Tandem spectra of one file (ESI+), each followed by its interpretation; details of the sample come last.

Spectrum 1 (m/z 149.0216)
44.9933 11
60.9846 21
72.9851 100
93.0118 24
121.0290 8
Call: The ion is C6H6NaO3+. This ion alone may not settle the call. Much of the strong signal is not assigned to this ion. Eluted at 2.1 min.

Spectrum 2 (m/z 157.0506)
41.0383 10 C3H5+
43.0172 5 C2H3O+
44.9961 9 CHO2+
53.9372 7
55.0167 9 C3H3O+
55.0525 30
65.0366 21
69.0313 5
69.0683 12
72.9852 11
82.0647 3
83.0489 6 C5H7O+ (loss of C2H2O3)
86.0156 8
111.0429 100 C6H7O2+ (loss of CH2O2)
Call: Likely formula C7H8O4 ([M+H]+, ion C7H9O4+). This scan alone may not settle the call. Eluted at 2.1 min.

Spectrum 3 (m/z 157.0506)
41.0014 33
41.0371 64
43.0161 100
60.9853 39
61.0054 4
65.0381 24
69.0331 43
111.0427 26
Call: Best ion formula, uncertain: C7H9O4+. Eluted at 2.1 min.

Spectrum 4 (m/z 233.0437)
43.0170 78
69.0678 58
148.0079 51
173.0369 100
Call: The ion is C5H14O8P+. This scan alone may not settle the call. Much of the strong signal is not assigned to this ion. Eluted at 2.1 min.

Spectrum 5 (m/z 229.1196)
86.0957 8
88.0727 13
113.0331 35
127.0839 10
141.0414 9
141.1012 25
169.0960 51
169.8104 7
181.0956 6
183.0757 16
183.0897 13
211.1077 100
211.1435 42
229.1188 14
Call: The ion is C10H17N2O4+. This scan alone may not settle the call. Eluted at 2.2 min.

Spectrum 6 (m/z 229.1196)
46.0282 18 CH4NO+
57.0428 5
69.0681 34
85.0382 27 C3H5N2O+
96.0797 25 C6H10N+
98.0582 10
99.0533 15
113.0340 18 C4H5N2O2+
113.1079 51
115.0854 23 C5H11N2O+
141.1012 100 C7H13N2O+ (loss of C3H4O3)
169.0959 56 C8H13N2O2+ (loss of C2H4O2)
211.1436 16
Call: Best ion formula, uncertain: C10H17N2O4+. Eluted at 2.2 min.

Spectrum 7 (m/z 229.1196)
42.0327 45 C2H4N+
43.0523 30
44.0483 22 C2H6N+
57.0443 10 C2H5N2+
57.0686 25 C4H9+
69.0683 71
70.0623 16
71.0592 6 C3H7N2+
84.0788 17
85.0387 100 C3H5N2O+
86.0956 29 C5H12N+
111.0536 19 C5H7N2O+
123.0105 42
132.9948 15
Call: Likely formula C10H16N2O4 ([M+H]+, ion C10H17N2O4+). Likely class: Carboxylic acids and derivatives. Eluted at 2.2 min.
Candidates for C10H16N2O4 [M+H]+, with the chance of each: CC(C)CC1NC(=O)C(CC(=O)O)NC1=O: 13% | none of these: 87%

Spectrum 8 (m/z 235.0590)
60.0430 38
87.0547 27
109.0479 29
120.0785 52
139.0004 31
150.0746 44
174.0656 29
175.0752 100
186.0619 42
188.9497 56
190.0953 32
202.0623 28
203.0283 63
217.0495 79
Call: Best ion formula, uncertain: C10H12NaO5+. This ion alone may not settle the call. Much of the strong signal is not assigned to this ion. Eluted at 2.2 min.

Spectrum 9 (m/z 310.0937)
136.0380 13 C7H6NO2+
138.0537 27 C7H8NO2+
139.0374 10 C7H7O3+
153.0402 6
154.0484 15 C7H8NO3+
155.0323 8 C7H7O4+
160.0392 7
246.0744 6 C13H12NO4+ (loss of CH2O2 + H2O)
248.0920 4
256.0591 10 C14H10NO4+ (loss of 3 H2O)
274.0703 12 C14H12NO5+ (loss of 2 H2O)
292.0809 100 C14H14NO6+ (loss of H2O)
310.0912 62 C14H16NO7+ (precursor)
Call: Likely formula C14H15NO7 ([M+H]+, ion C14H16NO7+). Eluted at 2.2 min.

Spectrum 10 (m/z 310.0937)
68.9959 44 C3HO2+
83.0119 26 C4H3O2+
107.0356 37 C6H5NO+•
108.0436 49 C6H6NO+
109.0510 65 C6H7NO+•
110.0580 40
127.0374 25 C6H7O3+
135.0309 100 C7H5NO2+•
136.0380 82 C7H6NO2+
153.0412 25 C7H7NO3+•
155.0320 29 C7H7O4+
172.0749 41 C11H10NO+
183.0665 26 C12H9NO+•
200.0688 28 C12H10NO2+
Call: Best ion formula, uncertain: C14H16NO7+. Eluted at 2.2 min.

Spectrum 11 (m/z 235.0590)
55.0526 12
57.0440 32
77.0374 11 C6H5+
91.0527 27 C7H7+
103.0516 22
113.0357 36
115.0513 6
128.0597 100
129.0681 13
134.9272 5
145.0629 66
146.0723 26
151.0046 22
189.0912 7
Call: Best ion formula, uncertain: C10H12NaO5+. Eluted at 2.2 min.

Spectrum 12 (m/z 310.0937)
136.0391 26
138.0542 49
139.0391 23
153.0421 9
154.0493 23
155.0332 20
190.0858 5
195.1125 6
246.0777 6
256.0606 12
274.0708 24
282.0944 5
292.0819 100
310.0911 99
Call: Best ion formula, uncertain: C14H16NO7+. This scan alone may not settle the call. Eluted at 2.2 min.

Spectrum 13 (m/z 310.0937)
65.0381 23 C5H5+
68.9966 22 C3HO2+
83.0479 25 C5H7O+
92.0480 28 C6H6N+
93.0330 45 C6H5O+
108.0444 44 C6H6NO+
109.0523 22 C6H7NO+•
110.0590 100 C6H8NO+
135.0307 40 C7H5NO2+•
136.0382 76 C7H6NO2+
138.0537 23 C7H8NO2+
155.0322 28 C7H7O4+
160.0380 31 C9H6NO2+
228.0657 25
Call: Best ion formula, uncertain: C14H16NO7+. Eluted at 2.2 min.

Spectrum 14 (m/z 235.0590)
41.0384 70 C3H5+
66.0202 9
77.0383 100 C6H5+
91.0526 40 C7H7+
92.0476 5
97.0137 10
128.0637 29
145.0636 26
146.0384 6
157.0655 71
173.0592 8
Call: Best ion formula, uncertain: C10H12NaO5+. This ion alone may not settle the call. Eluted at 2.2 min.

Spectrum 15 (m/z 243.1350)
41.0372 57
44.0489 24 C2H6N+
55.9331 22
56.0489 60 C3H6N+
56.0697 4
56.9635 17
68.9960 34 C3HO2+
69.0678 21
84.0436 100 C4H6NO+
86.0956 14 C5H12N+
97.0274 8 C5H5O2+
103.0547 17
145.0057 18
184.0684 6
Call: Best ion formula, uncertain: C11H19N2O4+. Eluted at 2.2 min.
Candidates, with the chance of each: Pyroglutamylleucine, CC(C)CC(NC(=O)C1CCC(=O)N1)C(=O)O as [M+H]+: 15% | CC(C)CC1NC(=O)C(CCC(=O)O)NC1=O as [M+H]+: 4% | Glu-Leu, CC(C)CC(NC(=O)C(N)CCC(=O)O)C(=O)O as [M+H-H2O]+: 3% | none of these: 78%

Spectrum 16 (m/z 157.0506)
43.0164 7
55.0538 44 C4H7+
56.9639 18
65.0382 15 C5H5+ (loss of C2H4O4)
70.9582 5
72.9852 4
83.0483 32 C5H7O+ (loss of C2H2O3)
85.0225 16
86.9516 16
109.1027 4
111.0435 100 C6H7O2+ (loss of CH2O2)
120.9530 5
Call: Likely formula C7H8O4 ([M+H]+, ion C7H9O4+). This scan alone may not settle the call. Eluted at 2.2 min.

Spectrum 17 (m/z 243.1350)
41.0371 74
43.0533 23 C3H7+
44.0482 26 C2H6N+
55.9332 23
56.0488 12 C3H6N+
82.0645 7 C5H8N+
83.9190 4
84.0428 100 C4H6NO+
84.0802 17 C5H10N+
85.0404 12
86.0955 55 C5H12N+
103.0527 11 C8H7+
118.0399 10
180.0369 15
Call: Best ion formula, uncertain: C11H19N2O4+. Likely class: Carboxylic acids and derivatives. Eluted at 2.2 min.
Candidates, with the chance of each: Pyroglutamylleucine, CC(C)CC(NC(=O)C1CCC(=O)N1)C(=O)O as [M+H]+: 15% | CC(C)CC1NC(=O)C(CCC(=O)O)NC1=O as [M+H]+: 4% | Glu-Leu, CC(C)CC(NC(=O)C(N)CCC(=O)O)C(=O)O as [M+H-H2O]+: 3% | none of these: 78%

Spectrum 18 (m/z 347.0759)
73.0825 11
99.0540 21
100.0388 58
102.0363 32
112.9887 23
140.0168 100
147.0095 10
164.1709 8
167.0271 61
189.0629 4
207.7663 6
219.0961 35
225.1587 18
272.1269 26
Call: Best ion formula, uncertain: C15H16NaO8+. This ion alone may not settle the call. Much of the strong signal is not assigned to this ion. Eluted at 2.3 min.

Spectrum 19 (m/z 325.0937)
41.0374 15 C3H5+
43.0170 100 C2H3O+
57.0333 18 C3H5O+
68.9964 48 C3HO2+
69.0316 15
71.0116 28 C3H3O2+
83.0117 41 C4H3O2+
83.0477 16 C5H7O+
93.0321 17 C6H5O+
95.0487 15 C6H7O+
111.0429 41 C6H7O2+
127.0383 36 C6H7O3+
137.0224 24 C7H5O3+
153.0547 16
Call: Best ion formula, uncertain: C15H17O8+. Eluted at 2.3 min.

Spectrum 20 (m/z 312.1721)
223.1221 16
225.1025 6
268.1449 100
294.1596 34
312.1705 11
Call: The ion is C18H22N3O2+. Eluted at 2.3 min.

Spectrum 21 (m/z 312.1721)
44.0486 61 C2H6N+
167.0735 19
168.0812 22
180.0809 72
182.0953 22 C13H12N+
191.0713 20 C14H9N+•
192.0799 45 C14H10N+
194.0959 25 C14H12N+
207.0685 28
207.0908 90 C14H11N2+
208.0757 100
208.0990 83 C14H12N2+•
221.1068 29 C15H13N2+ (loss of C3H9NO2)
223.1221 88 C15H15N2+ (loss of C3H7NO2)
Call: The ion is C18H22N3O2+. Eluted at 2.3 min.

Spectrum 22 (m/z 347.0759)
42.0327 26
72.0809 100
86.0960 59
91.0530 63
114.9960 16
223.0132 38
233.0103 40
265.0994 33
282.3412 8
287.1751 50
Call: Small ions: 91.0530 C7H7+, 86.0960 C5H12N+, 72.0809 C4H10N+, 42.0327 C2H4N+. No confident formula. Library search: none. Eluted at 2.3 min.

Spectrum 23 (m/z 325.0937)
43.0167 72 C2H3O+
57.0322 46 C3H5O+
68.9962 100 C3HO2+
69.0329 45 C4H5O+
71.0114 55 C3H3O2+
79.0526 31
83.0119 43 C4H3O2+
111.0425 45 C6H7O2+
127.0371 40 C6H7O3+
131.0496 34
137.0229 29 C7H5O3+
167.0344 43
191.0315 34 C10H7O4+
201.0558 32
Call: Best ion formula, uncertain: C15H17O8+. Eluted at 2.3 min.

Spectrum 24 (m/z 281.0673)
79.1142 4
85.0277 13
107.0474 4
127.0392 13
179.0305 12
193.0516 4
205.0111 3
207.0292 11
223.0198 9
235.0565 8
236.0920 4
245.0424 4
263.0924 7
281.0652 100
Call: The ion is C13H13O7+. This scan alone may not settle the call. Eluted at 2.3 min.

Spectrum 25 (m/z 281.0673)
71.0117 23 C3H3O2+
74.0583 11
127.0376 100 C6H7O3+
129.0914 18
137.0232 22 C7H5O3+
151.0390 40
153.0160 20
179.0335 37 C9H7O4+
193.0485 23 C10H9O4+ (loss of C3H4O3)
205.0149 12
207.0275 27 C10H7O5+ (loss of C3H6O2)
235.0591 23 C12H11O5+ (loss of CH2O2)
263.0530 27 C13H11O6+ (loss of H2O)
281.0650 12 C13H13O7+ (precursor)
Call: Best ion formula, uncertain: C13H13O7+. Eluted at 2.3 min.

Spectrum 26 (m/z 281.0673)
40.9693 24
43.0168 15 C2H3O+
53.0012 20 C3HO+
53.0383 17 C4H5+
55.0161 17
57.0332 16 C3H5O+
67.0178 21 C4H3O+
83.0114 21 C4H3O2+
85.0281 100 C4H5O2+
99.0438 24 C5H7O2+
109.0272 36 C6H5O2+
127.0373 58 C6H7O3+
133.0511 11
179.0298 16
Call: Best ion formula, uncertain: C13H13O7+. Eluted at 2.3 min.

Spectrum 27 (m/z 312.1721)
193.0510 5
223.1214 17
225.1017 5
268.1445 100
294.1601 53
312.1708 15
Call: The ion is C18H22N3O2+. Eluted at 2.4 min.

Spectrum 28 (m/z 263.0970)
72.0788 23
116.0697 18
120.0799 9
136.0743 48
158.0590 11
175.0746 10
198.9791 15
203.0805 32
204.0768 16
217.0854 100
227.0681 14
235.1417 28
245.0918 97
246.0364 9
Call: Small ions: 120.0799 C8H10N+. No confident formula. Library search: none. Eluted at 2.4 min.

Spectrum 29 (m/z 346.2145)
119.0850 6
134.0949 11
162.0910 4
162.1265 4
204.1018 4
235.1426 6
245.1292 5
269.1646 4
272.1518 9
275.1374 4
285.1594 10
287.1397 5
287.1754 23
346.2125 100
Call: Small ions: 162.1265 C11H16N+, 134.0949 C9H12N+, 119.0850 C9H11+. No confident formula. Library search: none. Eluted at 2.4 min.

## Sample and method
Species: Aspergillus parvulus
Mass spectrometer: 6545 Q-TOF LC/MS
Sample metadata: setting: agar plate screening; medium: potato dextrose agar; strain: IBT 22039
Data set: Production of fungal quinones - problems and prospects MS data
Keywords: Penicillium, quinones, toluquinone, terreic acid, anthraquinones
